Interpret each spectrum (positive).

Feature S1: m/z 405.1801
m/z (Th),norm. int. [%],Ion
126.092,3,
141.018,2,
143.009,2,
149.062,4,
199.064,18,
203.064,2,
217.075,12,C15H9N2+
227.062,9,
235.087,10,C15H11N2O+
238.008,2,
245.071,100,C16H9N2O+
246.067,8,
259.011,2,
263.011,2,
263.080,61,C16H11N2O2+
265.088,4,
303.111,3,
331.075,3,
341.164,11,C23H21N2O+ (CH2O2 + H2O lost)
359.175,13,C23H23N2O2+ (CH2O2 lost)
360.173,5,
405.175,3,precursor
Annotation: Best ion formula, uncertain: C24H25N2O4+. A better scan would help confirm this. Elutes at 93 s.

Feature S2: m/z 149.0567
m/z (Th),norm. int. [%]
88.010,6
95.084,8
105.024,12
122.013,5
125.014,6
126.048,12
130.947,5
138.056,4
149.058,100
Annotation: Best ion formula, uncertain: C7H10NaO2+. A better scan would help confirm this. Elutes at 100 s.

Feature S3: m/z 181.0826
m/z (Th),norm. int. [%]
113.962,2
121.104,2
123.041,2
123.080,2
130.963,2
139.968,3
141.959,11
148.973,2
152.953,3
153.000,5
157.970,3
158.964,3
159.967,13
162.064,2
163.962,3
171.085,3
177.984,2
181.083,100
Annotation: Likely inorganic or metal-containing ion. A better scan would help confirm this. Elutes at 104 s.

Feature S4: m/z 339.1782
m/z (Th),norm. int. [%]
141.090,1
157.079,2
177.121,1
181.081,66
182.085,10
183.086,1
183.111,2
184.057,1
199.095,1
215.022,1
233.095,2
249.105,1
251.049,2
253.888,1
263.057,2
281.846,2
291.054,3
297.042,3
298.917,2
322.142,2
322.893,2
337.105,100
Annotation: Best ion formula, uncertain: C16H28NaO6+. Much of the strong signal is not assigned to this ion. Elutes at 106 s.

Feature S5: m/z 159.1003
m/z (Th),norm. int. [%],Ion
81.066,5,
95.074,2,
97.061,27,
105.068,2,
112.925,2,
113.097,10,C7H13O+ (CH2O2 lost)
117.933,2,
117.951,2,
123.078,12,
124.085,2,
125.001,9,
128.950,11,
129.032,2,
133.030,3,
135.945,2,
141.089,100,C8H13O2+ (H2O lost)
142.094,4,
146.962,4,
147.052,3,
148.959,2,
150.965,3,
159.097,6,
Annotation: C8H15O3+; most likely C8H14O3 as [M+H]+. No structure assigned. A better scan would help confirm this. Elutes at 108 s.

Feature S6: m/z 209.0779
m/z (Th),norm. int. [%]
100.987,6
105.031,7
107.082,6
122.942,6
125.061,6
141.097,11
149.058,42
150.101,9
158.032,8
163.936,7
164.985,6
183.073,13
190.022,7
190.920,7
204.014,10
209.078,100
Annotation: Best ion formula, uncertain: C9H14NaO4+. A better scan would help confirm this. Elutes at 109 s.

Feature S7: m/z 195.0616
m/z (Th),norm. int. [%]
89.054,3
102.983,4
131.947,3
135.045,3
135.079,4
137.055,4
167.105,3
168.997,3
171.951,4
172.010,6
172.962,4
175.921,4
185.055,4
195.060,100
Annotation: Best ion formula, uncertain: C8H12NaO4+. A better scan would help confirm this. Elutes at 115 s.

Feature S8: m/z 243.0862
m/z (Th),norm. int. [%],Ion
81.066,7,
123.042,7,C7H7O2+
137.058,8,C8H9O2+
140.045,21,
155.068,100,C8H11O3+ (C3H4O3 lost)
163.036,9,
165.051,18,
174.083,10,
179.069,14,C10H11O3+ (CH2O2 + H2O lost)
180.040,11,
181.048,47,C9H9O4+ (C2H6O2 lost)
192.916,7,
194.055,7,
195.060,12,
195.108,7,
197.089,7,
198.084,9,
201.075,7,C9H13O5+ (C2H2O lost)
225.076,39,C11H13O5+ (H2O lost)
226.075,22,
230.091,8,
243.088,56,precursor
Annotation: C11H15O6+; most likely C11H14O6 as [M+H]+. No structure assigned. Elutes at 117 s.
Structure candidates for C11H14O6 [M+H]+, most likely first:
  2,3-dihydroxy-1-(4-hydroxy-3,5-dimethoxyphenyl)propan-1-one, COc1cc(C(=O)C(O)CO)cc(OC)c1O, p=30%
  COc1cc(C(=O)C(O)CO)cc(CO)c1O, p=14%
  3,3-dihydroxy-1-(4-hydroxy-3,5-dimethoxyphenyl)propan-1-one, COc1cc(C(=O)CC(O)O)cc(OC)c1O, p=9%
  none of these, p=47%

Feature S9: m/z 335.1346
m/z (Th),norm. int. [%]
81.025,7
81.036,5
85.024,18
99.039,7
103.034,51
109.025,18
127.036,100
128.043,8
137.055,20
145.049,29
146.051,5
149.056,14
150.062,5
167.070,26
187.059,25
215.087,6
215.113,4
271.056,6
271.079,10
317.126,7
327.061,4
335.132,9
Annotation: Ion formula C14H23O9+; adduct and structure open. A better scan would help confirm this. Much of the strong signal is not assigned to this ion. Elutes at 121 s.

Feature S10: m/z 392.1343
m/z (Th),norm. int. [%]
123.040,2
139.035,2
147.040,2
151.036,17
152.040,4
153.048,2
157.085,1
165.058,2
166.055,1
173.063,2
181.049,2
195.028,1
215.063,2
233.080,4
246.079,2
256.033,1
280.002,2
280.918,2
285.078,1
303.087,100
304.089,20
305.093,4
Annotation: C19H22NO8+; most likely C19H21NO8 as [M+H]+. No structure assigned. Elutes at 123 s.
Structure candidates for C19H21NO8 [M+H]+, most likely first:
  CC(NCc1c(O)cc(O)c2c1OC(c1ccc(O)c(O)c1)C(O)C2)C(=O)O (in silico), p=15%
  none of these, p=85%

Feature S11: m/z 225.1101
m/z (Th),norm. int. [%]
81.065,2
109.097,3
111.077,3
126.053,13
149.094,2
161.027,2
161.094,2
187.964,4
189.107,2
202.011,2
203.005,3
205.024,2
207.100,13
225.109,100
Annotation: Neutral losses: H2O to 207.100, CH2O2 + H2O to 161.094. Elutes at 124 s.

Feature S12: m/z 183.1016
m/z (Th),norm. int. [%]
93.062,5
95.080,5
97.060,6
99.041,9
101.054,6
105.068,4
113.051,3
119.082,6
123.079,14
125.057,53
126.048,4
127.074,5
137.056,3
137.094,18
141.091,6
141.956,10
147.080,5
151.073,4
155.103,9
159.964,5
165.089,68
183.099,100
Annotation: Ion formula C10H15O3+; adduct and structure open. A better scan would help confirm this. Elutes at 128 s.

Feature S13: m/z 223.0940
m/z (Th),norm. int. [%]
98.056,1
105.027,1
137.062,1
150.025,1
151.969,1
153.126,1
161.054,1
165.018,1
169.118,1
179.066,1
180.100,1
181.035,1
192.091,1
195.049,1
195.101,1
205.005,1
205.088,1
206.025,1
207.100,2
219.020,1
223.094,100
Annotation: Best ion formula, uncertain: C10H16NaO4+. A better scan would help confirm this. Elutes at 129 s.

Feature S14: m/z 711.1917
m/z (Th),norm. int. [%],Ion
127.034,45,
139.037,21,C7H7O3+
163.039,42,C9H7O3+
247.061,50,C13H11O5+
259.062,23,
271.060,22,C15H11O5+
275.058,21,C7H15O11+
283.058,16,C16H11O5+
289.069,86,C15H13O6+
291.089,100,C8H19O11+
301.068,32,C16H13O6+
409.090,70,C22H17O8+
411.107,21,
421.115,15,
423.139,21,C24H23O7+
427.103,72,
467.184,22,
483.159,21,
559.141,15,
579.152,51,C30H27O12+
580.171,19,
711.196,42,precursor
Annotation: C35H35O16+; most likely C35H34O16 as [M+H]+. No structure assigned. A better scan would help confirm this. Elutes at 130 s.
Structure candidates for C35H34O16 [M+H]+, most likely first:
  Oc1cc(O)c2c(c1)OC(c1ccc(O)c(O)c1)C(OC1OCC(O)C(O)C1O)C2c1c(O)cc(O)c2c1OC(c1ccc(O)c(O)c1)C(O)C2 (in silico), p=7%
  Oc1cc(O)c2c(c1)OC(c1ccc(O)c(O)c1)C(O)C2c1c(OC2OCC(O)C(O)C2O)cc(O)c2c1OC(c1ccc(O)c(O)c1)C(O)C2, p=6%
  none of these, p=87%

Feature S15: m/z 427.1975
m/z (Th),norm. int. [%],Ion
111.043,2,
139.040,4,
141.053,2,
147.077,3,
175.072,4,
193.082,4,
201.131,5,
211.110,4,
217.123,5,C14H17O2+
219.135,3,
223.093,3,
224.096,2,
225.077,6,C11H13O5+
225.111,7,C12H17O4+
229.111,2,
235.127,2,
247.135,15,
248.134,3,
265.143,100,C15H21O4+
266.145,16,
275.018,2,
350.088,3,
Annotation: Best ion formula, uncertain: C21H31O9+. A better scan would help confirm this. Elutes at 130 s.

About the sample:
Organism or sample type: Homo sapiens
Acquired on: maXis
Study design: Pilot drug metabolism study in healthy human volunteers who received drugs used for CYP phenotype measurement. Urine, fecal and skin samples were collected and analysed by LC-MS, with blood samples at timed points after dosing.
Material: skin
Clinical group: healthy
Project: DrugMetabolism
Accession: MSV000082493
